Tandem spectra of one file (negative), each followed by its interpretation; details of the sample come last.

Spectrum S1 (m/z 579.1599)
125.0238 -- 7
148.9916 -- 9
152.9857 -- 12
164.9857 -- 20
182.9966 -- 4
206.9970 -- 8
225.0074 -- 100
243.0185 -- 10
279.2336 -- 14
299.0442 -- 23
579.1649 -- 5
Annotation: By mass alone: 125.0238 C6H5O3-. Formula candidates: C25H31N4O8S2- 0.10. The spectrum may be mixed. Observed at 434 s. Collision energy 30.

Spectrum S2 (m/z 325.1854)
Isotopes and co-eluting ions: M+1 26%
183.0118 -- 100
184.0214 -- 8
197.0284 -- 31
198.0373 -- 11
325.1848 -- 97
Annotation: Tentatively 4-dodecan-6-ylbenzenesulfonic acid, CCCCCCC(CCCCC)c1ccc(S(=O)(=O)O)cc1 or a related isomer (C18H30O3S, [M-H]-). Confidence 0.52. Observed at 438 s. Collision energy 30.
Chance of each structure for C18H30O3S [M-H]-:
4-dodecan-3-ylbenzenesulfonic acid, CCCCCCCCCC(CC)c1ccc(S(=O)(=O)O)cc1 0.30
4-dodecan-2-ylbenzenesulfonic acid, CCCCCCCCCCC(C)c1ccc(S(=O)(=O)O)cc1 0.09
4-dodecan-6-ylbenzenesulfonic acid, CCCCCCC(CCCCC)c1ccc(S(=O)(=O)O)cc1 0.03
4-(4,6,8-trimethylnonan-3-yl)benzenesulfonic acid, CCC(c1ccc(S(=O)(=O)O)cc1)C(C)CC(C)CC(C)C 0.03
none of these 0.55
Fragment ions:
183.0118 C8H7O3S- (C10H22 lost)
197.0284 C9H9O3S- (C9H20 lost)
325.1848 C18H29O3S- precursor

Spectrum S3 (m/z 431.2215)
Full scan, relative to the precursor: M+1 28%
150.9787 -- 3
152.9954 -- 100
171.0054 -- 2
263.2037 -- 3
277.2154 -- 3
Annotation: Likely formula C21H37O7P ([M-H]-, ion C21H36O7P-). Likely class: Glycerophospholipids. Confidence 0.99. Observed at 439 s. Collision energy 30.
Fragment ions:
152.9954 C3H6O5P-

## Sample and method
Organism: Ipomoea batatas
Instrument: Shimadzu LCMS-9030
Run details: extract: 80% methanol; strain: Bellevue; method: reversed-phase C18, negative mode, Shimadzu LCMS-9030 qTOF; material: leaves; chromatography: Reversed phase; Shim pack Velox C18 (100 x 2.1 mm, 2.7 um)
Study: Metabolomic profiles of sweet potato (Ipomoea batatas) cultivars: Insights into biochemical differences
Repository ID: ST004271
